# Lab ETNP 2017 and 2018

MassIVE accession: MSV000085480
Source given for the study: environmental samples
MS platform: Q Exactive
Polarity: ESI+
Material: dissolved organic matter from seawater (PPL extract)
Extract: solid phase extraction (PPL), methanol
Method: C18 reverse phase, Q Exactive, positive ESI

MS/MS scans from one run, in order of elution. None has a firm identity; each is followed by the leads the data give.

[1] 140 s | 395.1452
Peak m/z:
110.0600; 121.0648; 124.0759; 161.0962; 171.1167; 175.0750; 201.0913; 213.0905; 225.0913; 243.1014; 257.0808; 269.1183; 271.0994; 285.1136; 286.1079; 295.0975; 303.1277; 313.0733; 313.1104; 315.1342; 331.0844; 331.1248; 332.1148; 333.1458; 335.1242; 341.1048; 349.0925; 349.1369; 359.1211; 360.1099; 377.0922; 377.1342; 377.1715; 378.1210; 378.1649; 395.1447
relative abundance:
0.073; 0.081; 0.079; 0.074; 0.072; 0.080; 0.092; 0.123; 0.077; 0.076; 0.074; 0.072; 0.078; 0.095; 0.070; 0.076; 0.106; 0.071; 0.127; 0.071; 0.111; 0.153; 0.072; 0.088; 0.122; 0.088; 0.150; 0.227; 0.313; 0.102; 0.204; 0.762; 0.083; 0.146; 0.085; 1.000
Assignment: Best ion formula, uncertain: C18H23N2O8+. A better scan would help confirm this.

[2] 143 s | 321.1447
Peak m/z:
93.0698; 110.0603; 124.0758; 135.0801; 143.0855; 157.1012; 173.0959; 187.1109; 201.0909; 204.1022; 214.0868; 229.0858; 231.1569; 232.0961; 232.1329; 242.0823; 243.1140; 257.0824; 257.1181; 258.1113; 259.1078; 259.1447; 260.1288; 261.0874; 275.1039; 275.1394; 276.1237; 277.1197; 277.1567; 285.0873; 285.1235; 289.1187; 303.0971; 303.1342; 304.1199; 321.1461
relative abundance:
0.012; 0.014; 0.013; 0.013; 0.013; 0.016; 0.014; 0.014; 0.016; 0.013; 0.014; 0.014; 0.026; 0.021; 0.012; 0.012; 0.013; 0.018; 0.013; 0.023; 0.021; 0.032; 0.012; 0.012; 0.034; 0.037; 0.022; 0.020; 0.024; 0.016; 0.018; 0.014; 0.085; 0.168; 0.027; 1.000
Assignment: The ion is C16H21N2O5+. A better scan would help confirm this.
Fragment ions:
  m/z 93.0698 C7H9+
  m/z 110.0603 C6H8NO+
  m/z 124.0758 C7H10NO+
  m/z 135.0801 C9H11O+
  m/z 143.0855 C11H11+
  m/z 157.1012 C12H13+
  m/z 173.0959 C12H13O+
  m/z 187.1109 C13H15O+
  m/z 201.0909 C13H13O2+
  m/z 204.1022 C12H14NO2+
  m/z 214.0868 C13H12NO2+
  m/z 229.0858 C14H13O3+
  m/z 232.0961 C13H14NO3+
  m/z 232.1329 C14H18NO2+
  m/z 242.0823 C14H12NO3+
  m/z 259.1078 C14H15N2O3+
  m/z 259.1447 C15H19N2O2+
  m/z 260.1288 C15H18NO3+
  m/z 261.0874 C13H13N2O4+
  m/z 275.1039 C14H15N2O4+
  m/z 275.1394 C15H19N2O3+
  m/z 276.1237 C15H18NO4+
  m/z 285.1235 C16H17N2O3+
  m/z 289.1187 C15H17N2O4+
  m/z 303.1342 C16H19N2O4+
  m/z 321.1461 C16H21N2O5+ (precursor)

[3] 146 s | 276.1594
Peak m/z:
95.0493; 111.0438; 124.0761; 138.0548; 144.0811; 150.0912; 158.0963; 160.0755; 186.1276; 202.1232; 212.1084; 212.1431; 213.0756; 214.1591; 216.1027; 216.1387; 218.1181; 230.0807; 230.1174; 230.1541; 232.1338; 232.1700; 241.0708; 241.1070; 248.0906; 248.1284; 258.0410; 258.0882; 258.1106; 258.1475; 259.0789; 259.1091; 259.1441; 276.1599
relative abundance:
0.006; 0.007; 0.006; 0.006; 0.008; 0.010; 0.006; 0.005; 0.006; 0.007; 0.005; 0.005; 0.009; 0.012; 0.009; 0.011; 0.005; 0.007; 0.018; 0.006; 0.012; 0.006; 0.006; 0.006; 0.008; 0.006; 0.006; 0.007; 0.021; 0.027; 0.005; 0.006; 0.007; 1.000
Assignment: Ion C16H22NO3+, likely [M+H]+ of C16H21NO3; structure open.
Possible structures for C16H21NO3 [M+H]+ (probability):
  Annotine, CC12CC34C5CCCN3CC=CC4(O)C1CC5OC2=O, p=0.13
  ethyl 2-hydroxy-2-(6-methyl-1-propan-2-ylindol-3-yl)acetate, CCOC(=O)C(O)c1cn(C(C)C)c2cc(C)ccc12, p=0.05
  ethyl 2-hydroxy-2-(5-methyl-1-propan-2-ylindol-3-yl)acetate, CCOC(=O)C(O)c1cn(C(C)C)c2ccc(C)cc12, p=0.03
  other, p=0.79
Fragment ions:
  m/z 95.0493 C6H7O+
  m/z 111.0438 C6H7O2+
  m/z 124.0761 C7H10NO+
  m/z 138.0548 C7H8NO2+
  m/z 144.0811 C10H10N+
  m/z 150.0912 C9H12NO+
  m/z 158.0963 C11H12N+
  m/z 160.0755 C10H10NO+
  m/z 186.1276 C13H16N+
  m/z 202.1232 C13H16NO+
  m/z 212.1431 C15H18N+
  m/z 214.1591 C15H20N+
  m/z 216.1027 C13H14NO2+
  m/z 216.1387 C14H18NO+
  m/z 218.1181 C13H16NO2+
  m/z 230.1174 C14H16NO2+
  m/z 230.1541 C15H20NO+
  m/z 232.1338 C14H18NO2+
  m/z 232.1700 C15H22NO+
  m/z 248.1284 C14H18NO3+
  m/z 276.1599 C16H22NO3+ (precursor)

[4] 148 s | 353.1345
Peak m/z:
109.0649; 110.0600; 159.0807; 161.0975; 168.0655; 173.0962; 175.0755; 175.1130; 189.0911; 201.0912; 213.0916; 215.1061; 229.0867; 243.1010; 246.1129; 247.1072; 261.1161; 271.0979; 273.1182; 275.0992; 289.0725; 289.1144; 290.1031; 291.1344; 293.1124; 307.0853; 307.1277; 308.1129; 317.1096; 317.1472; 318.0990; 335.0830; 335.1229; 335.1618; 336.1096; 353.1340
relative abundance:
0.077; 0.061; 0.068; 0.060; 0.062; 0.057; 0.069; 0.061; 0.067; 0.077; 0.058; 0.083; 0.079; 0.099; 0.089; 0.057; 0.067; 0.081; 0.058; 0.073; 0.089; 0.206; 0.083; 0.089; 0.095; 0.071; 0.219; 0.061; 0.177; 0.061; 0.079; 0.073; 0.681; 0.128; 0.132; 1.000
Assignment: Best ion formula, uncertain: C16H21N2O7+.
Fragment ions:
  m/z 109.0649 C7H9O+
  m/z 110.0600 C6H8NO+
  m/z 159.0807 C11H11O+
  m/z 168.0655 C8H10NO3+
  m/z 173.0962 C12H13O+
  m/z 175.0755 C11H11O2+
  m/z 189.0911 C12H13O2+
  m/z 201.0912 C13H13O2+
  m/z 213.0916 C14H13O2+
  m/z 215.1061 C14H15O2+
  m/z 229.0867 C14H13O3+
  m/z 243.1010 C15H15O3+
  m/z 246.1129 C14H16NO3+
  m/z 247.1072 C13H15N2O3+
  m/z 275.0992 C11H17NO7+•
  m/z 290.1031 C15H16NO5+
  m/z 291.1344 C15H19N2O4+
  m/z 293.1124 C14H17N2O5+
  m/z 308.1129 C15H18NO6+
  m/z 335.1229 C16H19N2O6+
  m/z 353.1340 C16H21N2O7+ (precursor)

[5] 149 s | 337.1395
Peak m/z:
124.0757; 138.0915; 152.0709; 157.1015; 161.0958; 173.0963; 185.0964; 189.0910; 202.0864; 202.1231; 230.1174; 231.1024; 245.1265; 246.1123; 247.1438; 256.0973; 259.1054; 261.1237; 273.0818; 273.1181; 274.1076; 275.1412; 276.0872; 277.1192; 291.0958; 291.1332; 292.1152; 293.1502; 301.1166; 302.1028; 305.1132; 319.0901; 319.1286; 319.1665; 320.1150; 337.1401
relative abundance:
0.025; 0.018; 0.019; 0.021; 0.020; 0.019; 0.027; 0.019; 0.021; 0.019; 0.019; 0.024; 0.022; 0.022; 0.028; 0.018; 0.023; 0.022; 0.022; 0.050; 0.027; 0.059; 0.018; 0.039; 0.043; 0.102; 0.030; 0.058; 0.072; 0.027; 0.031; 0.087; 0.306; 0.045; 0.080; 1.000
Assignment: Best ion formula, uncertain: C16H21N2O6+.
Fragment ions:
  m/z 124.0757 C7H10NO+
  m/z 138.0915 C8H12NO+
  m/z 152.0709 C8H10NO2+
  m/z 157.1015 C12H13+
  m/z 161.0958 C11H13O+
  m/z 173.0963 C12H13O+
  m/z 185.0964 C13H13O+
  m/z 189.0910 C12H13O2+
  m/z 202.0864 C12H12NO2+
  m/z 202.1231 C13H16NO+
  m/z 230.1174 C14H16NO2+
  m/z 231.1024 C14H15O3+
  m/z 246.1123 C14H16NO3+
  m/z 247.1438 C14H19N2O2+
  m/z 256.0973 C15H14NO3+
  m/z 261.1237 C14H17N2O3+
  m/z 274.1076 C15H16NO4+
  m/z 276.0872 C14H14NO5+
  m/z 277.1192 C14H17N2O4+
  m/z 291.1332 C15H19N2O4+
  m/z 293.1502 C15H21N2O4+
  m/z 302.1028 C16H16NO5+
  m/z 305.1132 C15H17N2O5+
  m/z 319.1286 C16H19N2O5+
  m/z 337.1401 C16H21N2O6+ (precursor)

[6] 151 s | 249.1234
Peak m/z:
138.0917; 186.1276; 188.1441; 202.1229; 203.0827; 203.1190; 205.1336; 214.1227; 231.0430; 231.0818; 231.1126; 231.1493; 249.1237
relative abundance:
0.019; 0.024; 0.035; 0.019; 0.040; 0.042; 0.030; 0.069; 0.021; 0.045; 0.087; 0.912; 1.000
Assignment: The ion is C13H17N2O3+. A better scan would help confirm this.

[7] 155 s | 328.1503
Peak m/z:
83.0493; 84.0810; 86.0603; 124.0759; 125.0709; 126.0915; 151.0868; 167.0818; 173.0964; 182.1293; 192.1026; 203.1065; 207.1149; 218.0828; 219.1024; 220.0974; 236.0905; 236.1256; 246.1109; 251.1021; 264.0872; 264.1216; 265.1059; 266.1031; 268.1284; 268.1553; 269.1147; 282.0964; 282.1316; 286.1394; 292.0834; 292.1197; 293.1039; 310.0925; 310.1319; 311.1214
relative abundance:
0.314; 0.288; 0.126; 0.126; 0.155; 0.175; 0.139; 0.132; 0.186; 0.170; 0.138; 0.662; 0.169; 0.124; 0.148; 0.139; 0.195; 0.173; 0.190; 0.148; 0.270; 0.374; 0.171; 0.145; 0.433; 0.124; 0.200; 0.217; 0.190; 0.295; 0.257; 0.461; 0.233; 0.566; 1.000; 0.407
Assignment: Precursor loses C2H2O to 286.1394, C2H4O2 to 268.1284, C8H13NO5 to 125.0709. Low-mass fragments fit 167.0818 C8H11N2O2+, 151.0868 C8H11N2O+, 126.0915 C7H12NO+, 125.0709 C6H9N2O+, 124.0759 C7H10NO+, 86.0603 C4H8NO+, 84.0810 C5H10N+, 83.0493 C5H7O+. Commonly read as 84.0810 (lysine or pipecolate immonium), though other structures fit. No formula scored well. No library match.

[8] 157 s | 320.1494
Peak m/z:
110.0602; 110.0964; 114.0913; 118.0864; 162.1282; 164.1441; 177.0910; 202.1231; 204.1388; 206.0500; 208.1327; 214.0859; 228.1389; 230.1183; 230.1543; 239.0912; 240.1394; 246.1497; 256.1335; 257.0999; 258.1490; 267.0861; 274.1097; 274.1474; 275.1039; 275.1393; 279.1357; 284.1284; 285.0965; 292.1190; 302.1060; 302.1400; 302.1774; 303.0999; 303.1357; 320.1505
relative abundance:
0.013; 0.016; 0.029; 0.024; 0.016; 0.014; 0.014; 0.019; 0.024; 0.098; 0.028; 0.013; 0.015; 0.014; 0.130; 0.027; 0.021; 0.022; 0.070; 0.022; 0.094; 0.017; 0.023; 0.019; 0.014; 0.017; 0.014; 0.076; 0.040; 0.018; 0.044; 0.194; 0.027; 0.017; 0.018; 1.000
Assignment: Ion C17H22NO5+, likely [M+H]+ of C17H21NO5; structure open.
Fragment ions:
  m/z 110.0602 C6H8NO+
  m/z 110.0964 C7H12N+
  m/z 114.0913 C6H12NO+
  m/z 118.0864 C5H12NO2+
  m/z 162.1282 C11H16N+
  m/z 164.1441 C11H18N+
  m/z 177.0910 C11H13O2+
  m/z 202.1231 C13H16NO+
  m/z 204.1388 C13H18NO+
  m/z 208.1327 C12H18NO2+
  m/z 214.0859 C13H12NO2+
  m/z 228.1389 C15H18NO+
  m/z 230.1183 C14H16NO2+
  m/z 230.1543 C15H20NO+
  m/z 239.0912 C12H15O5+
  m/z 240.1394 C16H18NO+
  m/z 246.1497 C15H20NO2+
  m/z 256.1335 C16H18NO2+
  m/z 258.1490 C16H20NO2+
  m/z 284.1284 C17H18NO3+
  m/z 292.1190 C15H18NO5+
  m/z 302.1400 C17H20NO4+
  m/z 320.1505 C17H22NO5+ (precursor)

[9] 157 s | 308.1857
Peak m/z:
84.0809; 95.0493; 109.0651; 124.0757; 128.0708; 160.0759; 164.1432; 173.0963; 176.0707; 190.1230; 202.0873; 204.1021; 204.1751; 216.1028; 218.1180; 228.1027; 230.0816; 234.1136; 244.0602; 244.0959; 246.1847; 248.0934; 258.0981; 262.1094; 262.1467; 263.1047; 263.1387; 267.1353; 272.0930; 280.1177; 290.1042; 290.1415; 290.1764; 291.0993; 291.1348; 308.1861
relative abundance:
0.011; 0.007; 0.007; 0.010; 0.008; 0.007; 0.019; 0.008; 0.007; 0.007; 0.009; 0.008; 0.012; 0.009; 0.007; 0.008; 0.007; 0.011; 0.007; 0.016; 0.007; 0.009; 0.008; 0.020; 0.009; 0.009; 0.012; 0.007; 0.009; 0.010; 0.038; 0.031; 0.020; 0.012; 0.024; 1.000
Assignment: Best ion formula, uncertain: C17H26NO4+. A better scan would help confirm this.

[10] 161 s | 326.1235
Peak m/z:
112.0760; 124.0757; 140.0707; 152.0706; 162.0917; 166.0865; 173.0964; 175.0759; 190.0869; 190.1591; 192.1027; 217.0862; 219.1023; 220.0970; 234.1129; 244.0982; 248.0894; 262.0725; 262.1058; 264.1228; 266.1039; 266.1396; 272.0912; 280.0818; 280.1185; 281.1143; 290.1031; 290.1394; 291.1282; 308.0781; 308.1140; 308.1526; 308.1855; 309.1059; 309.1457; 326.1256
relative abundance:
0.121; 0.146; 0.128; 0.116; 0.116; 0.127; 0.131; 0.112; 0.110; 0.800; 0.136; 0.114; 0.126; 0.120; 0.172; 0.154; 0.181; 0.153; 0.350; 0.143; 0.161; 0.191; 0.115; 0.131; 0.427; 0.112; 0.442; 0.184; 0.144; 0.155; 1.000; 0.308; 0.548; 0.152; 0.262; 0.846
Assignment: Ion C15H20NO7+, likely [M+H]+ of C15H19NO7; structure open.
Fragment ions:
  m/z 112.0760 C6H10NO+
  m/z 124.0757 C7H10NO+
  m/z 140.0707 C7H10NO2+
  m/z 152.0706 C8H10NO2+
  m/z 162.0917 C10H12NO+
  m/z 166.0865 C9H12NO2+
  m/z 173.0964 C12H13O+
  m/z 175.0759 C11H11O2+
  m/z 190.0869 C11H12NO2+
  m/z 192.1027 C11H14NO2+
  m/z 217.0862 C13H13O3+
  m/z 219.1023 C13H15O3+
  m/z 220.0970 C12H14NO3+
  m/z 234.1129 C13H16NO3+
  m/z 264.1228 C14H18NO4+
  m/z 272.0912 C15H14NO4+
  m/z 280.0818 C13H14NO6+
  m/z 280.1185 C14H18NO5+
  m/z 290.1031 C15H16NO5+
  m/z 308.1140 C15H18NO6+
  m/z 326.1256 C15H20NO7+ (precursor)

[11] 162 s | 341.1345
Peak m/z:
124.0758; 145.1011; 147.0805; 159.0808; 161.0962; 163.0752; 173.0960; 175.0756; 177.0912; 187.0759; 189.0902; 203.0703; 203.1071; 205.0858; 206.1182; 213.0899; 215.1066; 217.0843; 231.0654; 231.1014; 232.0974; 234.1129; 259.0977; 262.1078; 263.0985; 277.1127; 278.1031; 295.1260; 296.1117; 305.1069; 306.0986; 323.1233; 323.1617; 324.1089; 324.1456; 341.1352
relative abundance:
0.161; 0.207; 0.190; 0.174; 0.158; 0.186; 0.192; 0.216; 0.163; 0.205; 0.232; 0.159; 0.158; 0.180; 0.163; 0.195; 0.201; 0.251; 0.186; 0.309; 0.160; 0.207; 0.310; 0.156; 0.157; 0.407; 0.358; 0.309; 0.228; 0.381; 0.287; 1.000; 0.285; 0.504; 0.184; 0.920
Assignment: The ion is C15H21N2O7+. A better scan would help confirm this.
Fragment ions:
  m/z 124.0758 C7H10NO+
  m/z 145.1011 C11H13+
  m/z 147.0805 C10H11O+
  m/z 159.0808 C11H11O+
  m/z 161.0962 C11H13O+
  m/z 163.0752 C10H11O2+
  m/z 173.0960 C12H13O+
  m/z 175.0756 C11H11O2+
  m/z 177.0912 C11H13O2+
  m/z 187.0759 C12H11O2+
  m/z 189.0902 C12H13O2+
  m/z 203.0703 C12H11O3+
  m/z 203.1071 C13H15O2+
  m/z 205.0858 C12H13O3+
  m/z 206.1182 C12H16NO2+
  m/z 215.1066 C14H15O2+
  m/z 231.0654 C13H11O4+
  m/z 231.1014 C14H15O3+
  m/z 232.0974 C13H14NO3+
  m/z 234.1129 C13H16NO3+
  m/z 262.1078 C14H16NO4+
  m/z 278.1031 C14H16NO5+
  m/z 306.0986 C15H16NO6+
  m/z 323.1233 C15H19N2O6+
  m/z 324.1089 C15H18NO7+
  m/z 341.1352 C15H21N2O7+ (precursor)

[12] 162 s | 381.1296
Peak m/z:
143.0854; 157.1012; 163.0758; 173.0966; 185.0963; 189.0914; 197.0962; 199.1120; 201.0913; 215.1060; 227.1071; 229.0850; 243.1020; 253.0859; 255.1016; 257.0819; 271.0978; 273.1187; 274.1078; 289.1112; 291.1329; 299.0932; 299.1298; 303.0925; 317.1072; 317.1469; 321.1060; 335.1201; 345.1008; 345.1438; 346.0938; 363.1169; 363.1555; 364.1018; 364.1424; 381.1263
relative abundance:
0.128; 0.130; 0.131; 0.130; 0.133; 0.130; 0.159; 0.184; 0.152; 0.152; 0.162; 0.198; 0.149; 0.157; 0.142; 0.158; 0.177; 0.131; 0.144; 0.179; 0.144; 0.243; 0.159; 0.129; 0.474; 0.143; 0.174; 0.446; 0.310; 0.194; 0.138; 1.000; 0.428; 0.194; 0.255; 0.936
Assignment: Best ion formula, uncertain: C17H21N2O8+. A better scan would help confirm this.

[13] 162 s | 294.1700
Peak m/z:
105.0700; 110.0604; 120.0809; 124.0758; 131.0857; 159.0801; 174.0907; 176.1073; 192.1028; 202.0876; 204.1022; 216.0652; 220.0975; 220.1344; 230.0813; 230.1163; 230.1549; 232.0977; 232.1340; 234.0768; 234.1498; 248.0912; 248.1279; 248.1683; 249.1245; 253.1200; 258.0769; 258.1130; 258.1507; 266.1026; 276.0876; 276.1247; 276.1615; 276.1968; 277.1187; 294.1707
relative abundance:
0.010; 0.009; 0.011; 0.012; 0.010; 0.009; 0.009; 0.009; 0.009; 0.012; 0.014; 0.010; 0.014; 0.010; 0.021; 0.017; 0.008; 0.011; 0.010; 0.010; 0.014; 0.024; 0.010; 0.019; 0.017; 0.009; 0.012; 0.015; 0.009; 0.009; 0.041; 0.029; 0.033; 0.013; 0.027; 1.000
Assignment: Best ion formula, uncertain: C16H24NO4+.

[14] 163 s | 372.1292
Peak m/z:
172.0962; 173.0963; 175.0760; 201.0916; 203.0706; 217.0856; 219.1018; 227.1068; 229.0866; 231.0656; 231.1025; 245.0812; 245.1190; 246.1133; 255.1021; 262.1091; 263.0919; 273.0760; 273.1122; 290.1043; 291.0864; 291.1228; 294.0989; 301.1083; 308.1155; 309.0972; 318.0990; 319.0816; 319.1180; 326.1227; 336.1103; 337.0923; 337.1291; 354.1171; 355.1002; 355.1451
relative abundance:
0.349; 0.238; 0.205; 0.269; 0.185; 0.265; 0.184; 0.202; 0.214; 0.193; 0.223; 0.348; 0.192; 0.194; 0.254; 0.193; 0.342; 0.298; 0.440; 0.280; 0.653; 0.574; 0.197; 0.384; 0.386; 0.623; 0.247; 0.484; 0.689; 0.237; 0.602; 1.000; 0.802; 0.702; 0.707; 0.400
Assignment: The ion is C16H22NO9+.

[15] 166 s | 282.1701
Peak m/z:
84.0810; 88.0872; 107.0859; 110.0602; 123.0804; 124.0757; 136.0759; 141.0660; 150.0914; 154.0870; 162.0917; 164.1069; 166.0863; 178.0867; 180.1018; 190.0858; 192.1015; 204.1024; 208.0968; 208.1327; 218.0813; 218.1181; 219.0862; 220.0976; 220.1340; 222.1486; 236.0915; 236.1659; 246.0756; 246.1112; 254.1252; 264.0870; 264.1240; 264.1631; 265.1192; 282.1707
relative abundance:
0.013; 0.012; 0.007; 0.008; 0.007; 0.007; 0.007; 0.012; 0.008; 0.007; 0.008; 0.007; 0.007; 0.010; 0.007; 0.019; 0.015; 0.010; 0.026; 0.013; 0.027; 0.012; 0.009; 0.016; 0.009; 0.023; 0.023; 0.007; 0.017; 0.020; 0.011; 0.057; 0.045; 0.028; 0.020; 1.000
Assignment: The ion is C15H24NO4+. A better scan would help confirm this.
